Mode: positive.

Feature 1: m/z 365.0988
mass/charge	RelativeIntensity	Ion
182.064	39	C9H12NOS+ (C8H9NO2S lost)
190.032	85	C10H8NOS+ (C7H13NO2S lost)
200.074	326	C9H14NO2S+ (C8H7NOS lost)
212.074	547	C10H14NO2S+ (C7H7NOS lost)
246.062	103	C10H16NO2S2+ (C7H5NO lost)
365.099	999	C17H21N2O3S2+ precursor
ID: Tentative composition C17H21N2O3S2+. Observed at 7.1 min.

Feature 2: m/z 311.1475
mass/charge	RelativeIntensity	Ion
123.042	540	C5H8NaO2+ (C9H16O4 lost)
123.080	177	C8H11O+ (C6H13NaO5 lost)
137.057	191	C6H10NaO2+ (C8H14O4 lost)
181.084	224	C8H14NaO3+ (C6H10O3 lost)
190.032	448
223.979	284
237.110	574	C11H18NaO4+ (C3H6O2 lost)
265.009	172
293.042	193
311.146	999	C14H24NaO6+ precursor
ID: Tentative composition C14H24NaO6+. Observed at 6.9 min.

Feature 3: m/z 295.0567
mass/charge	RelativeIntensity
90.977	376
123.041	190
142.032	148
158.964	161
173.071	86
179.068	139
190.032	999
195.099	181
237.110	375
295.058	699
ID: Ion formula C13H15N2O2S2+; adduct and structure open. This scan alone may not settle the call. Observed at 7.1 min.

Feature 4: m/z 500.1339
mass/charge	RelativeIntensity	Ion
113.042	68	C6H9S+
161.071	128	C9H9N2O+
190.032	999	C10H8NOS+
200.074	78	C9H14NO2S+
207.059	186	C10H11N2OS+
212.074	242	C10H14NO2S+
294.083	128	C11H20NO4S2+
295.057	132	C13H15N2O2S2+
365.099	589	C17H21N2O3S2+ (C4H9NO2S lost)
500.134	834	C21H30N3O5S3+ precursor
ID: Ion C21H30N3O5S3+, likely [M+H]+ of C21H29N3O5S3; structure open. Observed at 7.2 min.

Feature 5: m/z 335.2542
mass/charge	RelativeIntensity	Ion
87.068	56
88.076	52	C4H10NO+
158.154	171	C9H20NO+ (C7H15NO4 lost)
200.164	52	C11H22NO2+ (C5H13NO3 lost)
218.175	999	C11H24NO3+ (C5H11NO2 lost)
258.243	148	C15H32NO2+ (CH3NO3 lost)
272.258	110
ID: Tentative composition C16H35N2O5+. Observed at 7.1 min.

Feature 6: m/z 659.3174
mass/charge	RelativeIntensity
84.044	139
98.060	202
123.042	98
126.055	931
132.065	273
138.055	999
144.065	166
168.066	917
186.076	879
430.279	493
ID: By mass alone: 168.066 C8H10NO3+, 144.065 C6H10NO3+, 138.055 C7H8NO2+, 132.065 C5H10NO3+, 126.055 C6H8NO2+, 98.060 C5H8NO+, 84.044 C4H6NO+. Ranked ion formulas (unconfirmed): C34H47N2O11+ (85% of fragment height). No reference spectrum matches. Observed at 7.0 min.

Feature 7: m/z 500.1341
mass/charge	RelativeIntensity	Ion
161.071	141	C9H9N2O+
186.058	80	C8H12NO2S+
190.032	999	C10H8NOS+
200.073	93	C9H14NO2S+
207.059	238	C10H11N2OS+
212.074	240	C10H14NO2S+
294.083	104	C11H20NO4S2+
295.058	164	C13H15N2O2S2+
365.099	660	C17H21N2O3S2+ (C4H9NO2S lost)
500.134	846	C21H30N3O5S3+ precursor
ID: Ion C21H30N3O5S3+, likely [M+H]+ of C21H29N3O5S3; structure open. Observed at 7.0 min.

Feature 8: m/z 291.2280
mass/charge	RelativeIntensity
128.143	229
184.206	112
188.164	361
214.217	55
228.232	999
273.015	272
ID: Ion formula C14H31N2O4+; adduct and structure open. This scan alone may not settle the call. Observed at 7.0 min.

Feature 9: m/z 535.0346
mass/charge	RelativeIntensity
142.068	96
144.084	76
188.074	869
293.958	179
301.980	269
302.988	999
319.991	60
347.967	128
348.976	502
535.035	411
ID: Ranked ion formulas (unconfirmed): C14H19N2O18S+ (94% of fragment height). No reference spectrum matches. Observed at 6.8 min.

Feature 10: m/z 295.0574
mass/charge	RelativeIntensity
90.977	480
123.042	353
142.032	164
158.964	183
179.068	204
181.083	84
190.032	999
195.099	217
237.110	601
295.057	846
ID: Ion formula C13H15N2O2S2+; adduct and structure open. This scan alone may not settle the call. Observed at 7.0 min.

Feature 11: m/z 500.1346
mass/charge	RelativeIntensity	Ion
161.071	147	C9H9N2O+
190.032	999	C10H8NOS+
200.075	71	C9H14NO2S+
207.059	205	C10H11N2OS+
212.074	245	C10H14NO2S+
294.083	105	C11H20NO4S2+
295.057	174	C13H15N2O2S2+
313.009	78
365.099	584	C17H21N2O3S2+ (C4H9NO2S lost)
500.134	724	C21H30N3O5S3+ precursor
ID: Ion C21H30N3O5S3+, likely [M+H]+ of C21H29N3O5S3; structure open. Observed at 7.1 min.

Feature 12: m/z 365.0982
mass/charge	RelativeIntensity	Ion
182.064	39	C9H12NOS+ (C8H9NO2S lost)
190.032	90	C10H8NOS+ (C7H13NO2S lost)
200.074	284	C9H14NO2S+ (C8H7NOS lost)
212.074	559	C10H14NO2S+ (C7H7NOS lost)
246.061	93	C10H16NO2S2+ (C7H5NO lost)
365.099	999	C17H21N2O3S2+ precursor
ID: Tentative composition C17H21N2O3S2+. Observed at 6.9 min.

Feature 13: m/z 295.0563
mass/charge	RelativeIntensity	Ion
90.977	236
123.042	103
142.032	164	C6H8NOS+ (C7H7NOS lost)
158.964	120
173.071	93	C10H9N2O+ (C3H6OS2 lost)
179.068	103
190.032	999	C10H8NOS+ (C3H7NOS lost)
195.100	89
237.110	310
295.057	719	C13H15N2O2S2+ precursor
ID: Ion C13H15N2O2S2+, likely [M+H]+ of C13H14N2O2S2; structure open. This scan alone may not settle the call. Observed at 6.9 min.

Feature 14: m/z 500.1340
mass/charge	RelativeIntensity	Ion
161.071	144	C9H9N2O+
186.058	77	C8H12NO2S+
190.032	999	C10H8NOS+
200.074	65	C9H14NO2S+
207.059	206	C10H11N2OS+
212.074	242	C10H14NO2S+
294.083	103	C11H20NO4S2+
295.057	140	C13H15N2O2S2+
365.099	600	C17H21N2O3S2+ (C4H9NO2S lost)
500.134	830	C21H30N3O5S3+ precursor
ID: Ion C21H30N3O5S3+, likely [M+H]+ of C21H29N3O5S3; structure open. Observed at 6.9 min.

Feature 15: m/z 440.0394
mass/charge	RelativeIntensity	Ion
174.004	94	C6H8NOS2+
203.027	214	C10H7N2OS+
220.010	113	C7H10NO3S2+
261.015	97	C12H9N2OS2+ (C5H9NO4S lost)
302.972	386	C13H7N2OS3+ (C4H11NO4 lost)
305.005	999	C13H9N2O3S2+ (C4H9NO2S lost)
358.014	514	C16H12N3OS3+ (CH6O4 lost)
376.025	168	C16H14N3O2S3+ (CH2O2 + H2O lost)
404.019	310	C17H14N3O3S3+ (2 H2O lost)
422.030	360	C17H16N3O4S3+ (H2O lost)
ID: Tentative composition C17H18N3O5S3+. Observed at 7.0 min.

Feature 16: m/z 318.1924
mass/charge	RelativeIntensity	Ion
95.086	134	C7H11+
97.065	291	C6H9O+
99.044	200	C5H7O2+
101.060	183	C5H9O2+
109.101	105	C8H13+
111.080	132	C7H11O+
113.060	330	C6H9O2+
123.080	144	C8H11O+ (C7H17NO5 lost)
169.085	126	C9H13O3+ (C6H15NO3 lost)
277.141	999
ID: Ion C15H28NO6+, likely [M+NH4]+ of C15H24O6; structure open. Observed at 6.9 min.

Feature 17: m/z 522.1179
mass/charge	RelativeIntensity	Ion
255.056	32
256.062	94	C9H15NNaO4S+
289.044	82	C12H14N2NaOS2+
317.038	160	C13H14N2NaO2S2+
387.081	723	C17H20N2NaO3S2+ (C4H9NO2S lost)
405.091	251	C17H22N2NaO4S2+ (C4H7NOS lost)
522.116	999	C21H29N3NaO5S3+ precursor
ID: Ion C21H29N3NaO5S3+, likely [M+Na]+ of C21H29N3O5S3; structure open. Class: Carboxylic acids and derivatives. Observed at 7.2 min.

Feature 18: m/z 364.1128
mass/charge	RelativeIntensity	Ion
123.092	37	C7H11N2+
141.102	28	C7H13N2O+
173.074	78	C7H13N2OS+ (C10H9NOS lost)
190.032	569	C10H8NOS+ (C7H14N2OS lost)
211.090	166	C10H15N2OS+ (C7H7NOS lost)
224.020	29	C10H10NOS2+ (C7H12N2O lost)
245.078	32	C10H17N2OS2+ (C7H5NO lost)
278.030	25	C13H12NO2S2+ (C4H10N2 lost)
364.115	999	C17H22N3O2S2+ precursor
ID: Ion C17H22N3O2S2+, likely [M+H]+ of C17H21N3O2S2; structure open. Observed at 6.7 min.

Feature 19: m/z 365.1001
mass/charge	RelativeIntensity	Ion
182.063	29	C9H12NOS+ (C8H9NO2S lost)
190.032	97	C10H8NOS+ (C7H13NO2S lost)
200.074	256	C9H14NO2S+ (C8H7NOS lost)
212.074	477	C10H14NO2S+ (C7H7NOS lost)
246.062	87	C10H16NO2S2+ (C7H5NO lost)
365.099	999	C17H21N2O3S2+ precursor
ID: Tentative composition C17H21N2O3S2+. Observed at 6.8 min.

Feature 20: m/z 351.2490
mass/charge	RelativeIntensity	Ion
90.055	999	C3H8NO2+
121.073	699
198.058	344
216.196	368	C12H26NO2+ (C4H9NO4 lost)
230.211	567	C13H28NO2+ (C3H7NO4 lost)
244.227	404	C14H30NO2+ (C2H5NO4 lost)
262.201	855	C13H28NO4+ (C3H7NO2 lost)
276.217	466	C14H30NO4+ (C2H5NO2 lost)
288.253	507
351.249	300	C16H35N2O6+ precursor
ID: Tentative composition C16H35N2O6+. Observed at 7.0 min.

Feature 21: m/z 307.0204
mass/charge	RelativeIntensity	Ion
86.990	49	C3H3OS+
105.000	33	C3H5O2S+
141.978	36	C5H4NS2+ (C8H7NO3 lost)
203.027	316	C10H7N2OS+ (C3H4O2S lost)
219.989	719	C10H6NOS2+ (C3H5NO2 lost)
229.043	62	C12H9N2OS+ (CH2O2S lost)
261.015	482	C12H9N2OS2+ (CH2O2 lost)
263.031	35	C12H11N2OS2+ (CO2 lost)
307.021	999	C13H11N2O3S2+ precursor
ID: [M+H]+ of C13H10N2O3S2; best candidate, uncertain: O=C(O)C1CSC(c2csc(-c3ccccc3O)n2)=N1. Class: Carboxylic acids and derivatives. Observed at 6.8 min.
Possible structures for C13H10N2O3S2 [M+H]+ (probability): O=C(O)C1CSC(c2csc(-c3ccccc3O)n2)=N1, p=55%; C=COc1ccc2nc(C3=NC(C(=O)O)CS3)sc2c1, p=6%; O=C(O)C1CSC(C=Cc2nc3ccc(O)cc3s2)=N1, p=3%; none of these, p=36%

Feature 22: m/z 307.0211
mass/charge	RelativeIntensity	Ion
86.990	55	C3H3OS+
170.009	444	C7H8NS2+ (C6H3NO3 lost)
178.032	82	C9H8NOS+ (C4H3NO2S lost)
187.983	199	C6H6NO2S2+ (C7H5NO lost)
203.027	360	C10H7N2OS+ (C3H4O2S lost)
219.989	777	C10H6NOS2+ (C3H5NO2 lost)
229.043	64	C12H9N2OS+ (CH2O2S lost)
261.015	502	C12H9N2OS2+ (CH2O2 lost)
289.046	59
307.022	999	C13H11N2O3S2+ precursor
ID: [M+H]+ of C13H10N2O3S2; best candidate, uncertain: O=C(O)C1CSC(c2csc(-c3ccccc3O)n2)=N1. Class: Carboxylic acids and derivatives. Observed at 7.2 min.
Possible structures for C13H10N2O3S2 [M+H]+ (probability): O=C(O)C1CSC(c2csc(-c3ccccc3O)n2)=N1, p=52%; C=COc1ccc2nc(C3=NC(C(=O)O)CS3)sc2c1, p=6%; O=C(O)C1CSC(C=Cc2nc3ccc(O)cc3s2)=N1, p=3%; none of these, p=39%

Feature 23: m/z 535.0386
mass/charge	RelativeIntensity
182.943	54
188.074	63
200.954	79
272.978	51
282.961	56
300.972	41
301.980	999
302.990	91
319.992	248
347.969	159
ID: Likely inorganic or metal-containing ion. Observed at 7.1 min.

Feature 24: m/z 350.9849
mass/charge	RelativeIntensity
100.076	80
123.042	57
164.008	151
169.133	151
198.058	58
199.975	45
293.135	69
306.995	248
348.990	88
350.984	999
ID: Neutral losses: CO2 to 306.995. Formula: undetermined. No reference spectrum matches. Observed at 6.9 min.

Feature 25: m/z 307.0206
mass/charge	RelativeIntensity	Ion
86.990	45	C3H3OS+
105.001	35	C3H5O2S+
141.978	37	C5H4NS2+ (C8H7NO3 lost)
187.983	118	C6H6NO2S2+ (C7H5NO lost)
203.027	338	C10H7N2OS+ (C3H4O2S lost)
219.989	733	C10H6NOS2+ (C3H5NO2 lost)
229.043	67	C12H9N2OS+ (CH2O2S lost)
261.015	475	C12H9N2OS2+ (CH2O2 lost)
263.030	36	C12H11N2OS2+ (CO2 lost)
307.021	999	C13H11N2O3S2+ precursor
ID: [M+H]+ of C13H10N2O3S2; best candidate, uncertain: O=C(O)C1CSC(c2csc(-c3ccccc3O)n2)=N1. Class: Carboxylic acids and derivatives. Observed at 7.3 min.
Possible structures for C13H10N2O3S2 [M+H]+ (probability): O=C(O)C1CSC(c2csc(-c3ccccc3O)n2)=N1, p=55%; C=COc1ccc2nc(C3=NC(C(=O)O)CS3)sc2c1, p=6%; O=C(O)C1CSC(C=Cc2nc3ccc(O)cc3s2)=N1, p=3%; none of these, p=36%

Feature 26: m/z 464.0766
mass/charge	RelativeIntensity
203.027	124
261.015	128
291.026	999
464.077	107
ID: Ranked ion formulas (unconfirmed): C19H18N3O9S+ (100% of fragment height). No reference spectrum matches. Observed at 7.0 min.

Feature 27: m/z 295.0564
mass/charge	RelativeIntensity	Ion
90.977	112
114.037	64	C5H8NS+ (C8H7NO2S lost)
123.042	59
142.032	152	C6H8NOS+ (C7H7NOS lost)
158.965	46
173.071	73	C10H9N2O+ (C3H6OS2 lost)
190.032	999	C10H8NOS+ (C3H7NOS lost)
195.100	54
237.110	142
295.057	756	C13H15N2O2S2+ precursor
ID: Ion C13H15N2O2S2+, likely [M+H]+ of C13H14N2O2S2; structure open. This scan alone may not settle the call. Observed at 7.2 min.
Possible structures for C13H14N2O2S2 [M+H]+ (probability): O=CC1CSC(C2CSC(c3ccccc3O)=N2)N1 (in silico), p=17%; none of these, p=83%

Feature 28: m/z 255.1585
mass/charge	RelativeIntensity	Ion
109.101	203	C8H13+ (C6H10O4 lost)
123.080	108	C8H11O+ (C6H12O3 lost)
137.096	187	C9H13O+ (C5H10O3 lost)
139.075	159	C8H11O2+ (C6H12O2 lost)
149.132	114	C11H17+ (C3H6O4 lost)
151.148	121	C11H19+ (C3H4O4 lost)
167.143	108	C11H19O+ (C3H4O3 lost)
181.084	101
195.138	999	C12H19O2+ (C2H4O2 lost)
255.158	174	C14H23O4+ precursor
ID: Ion C14H23O4+, likely [M+H]+ of C14H22O4; structure open. Observed at 7.0 min.

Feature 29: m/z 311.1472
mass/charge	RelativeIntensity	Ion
123.042	625	C5H8NaO2+ (C9H16O4 lost)
137.057	195	C6H10NaO2+ (C8H14O4 lost)
179.068	181	C8H12NaO3+ (C6H12O3 lost)
181.083	381	C8H14NaO3+ (C6H10O3 lost)
190.032	280
193.083	134	C9H14NaO3+ (C5H10O3 lost)
213.240	270
237.110	676	C11H18NaO4+ (C3H6O2 lost)
293.174	185
311.146	999	C14H24NaO6+ precursor
ID: Tentative composition C14H24NaO6+. Observed at 7.1 min.

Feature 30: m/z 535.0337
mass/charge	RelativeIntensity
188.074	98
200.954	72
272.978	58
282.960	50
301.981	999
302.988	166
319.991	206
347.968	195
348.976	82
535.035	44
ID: Likely inorganic or metal-containing ion. Observed at 7.1 min.

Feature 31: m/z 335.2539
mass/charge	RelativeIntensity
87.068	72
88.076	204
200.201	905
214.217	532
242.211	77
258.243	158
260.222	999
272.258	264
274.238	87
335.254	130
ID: Neutral losses: C2H5NO2 to 260.222. By mass alone: 88.076 C4H10NO+. Ranked ion formulas (unconfirmed): C16H35N2O5+ (100% of fragment height). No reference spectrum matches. Observed at 6.9 min.

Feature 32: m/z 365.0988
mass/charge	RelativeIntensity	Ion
182.063	25	C9H12NOS+ (C8H9NO2S lost)
190.032	78	C10H8NOS+ (C7H13NO2S lost)
200.074	268	C9H14NO2S+ (C8H7NOS lost)
212.074	518	C10H14NO2S+ (C7H7NOS lost)
246.062	90	C10H16NO2S2+ (C7H5NO lost)
365.099	999	C17H21N2O3S2+ precursor
ID: Tentative composition C17H21N2O3S2+. Observed at 7.0 min.

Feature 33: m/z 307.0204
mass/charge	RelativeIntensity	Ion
86.990	48	C3H3OS+
105.000	30	C3H5O2S+
141.978	35	C5H4NS2+ (C8H7NO3 lost)
203.027	317	C10H7N2OS+ (C3H4O2S lost)
219.988	718	C10H6NOS2+ (C3H5NO2 lost)
229.043	65	C12H9N2OS+ (CH2O2S lost)
261.015	469	C12H9N2OS2+ (CH2O2 lost)
263.030	35	C12H11N2OS2+ (CO2 lost)
307.020	999	C13H11N2O3S2+ precursor
ID: [M+H]+ of C13H10N2O3S2; best candidate, uncertain: O=C(O)C1CSC(c2csc(-c3ccccc3O)n2)=N1. Class: Carboxylic acids and derivatives. Observed at 6.8 min.
Possible structures for C13H10N2O3S2 [M+H]+ (probability): O=C(O)C1CSC(c2csc(-c3ccccc3O)n2)=N1, p=55%; C=COc1ccc2nc(C3=NC(C(=O)O)CS3)sc2c1, p=6%; O=C(O)C1CSC(C=Cc2nc3ccc(O)cc3s2)=N1, p=3%; none of these, p=36%

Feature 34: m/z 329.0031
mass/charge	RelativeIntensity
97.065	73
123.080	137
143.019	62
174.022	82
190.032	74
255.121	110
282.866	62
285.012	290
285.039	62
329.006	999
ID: Neutral losses: CO2 to 285.012. By mass alone: 97.065 C6H9O+. Formula: undetermined. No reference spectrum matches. Observed at 7.1 min.

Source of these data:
Source: Escherichia coli
MS platform: Q Exactive
Preparation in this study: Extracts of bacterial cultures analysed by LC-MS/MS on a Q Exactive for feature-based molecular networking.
Strain: Nissle
Title: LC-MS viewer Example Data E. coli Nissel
Tags: LC-MS viewer, Feature-based Molecular Networking, Metabolomics, Test Data, KO Mutant, E. coli Nissel
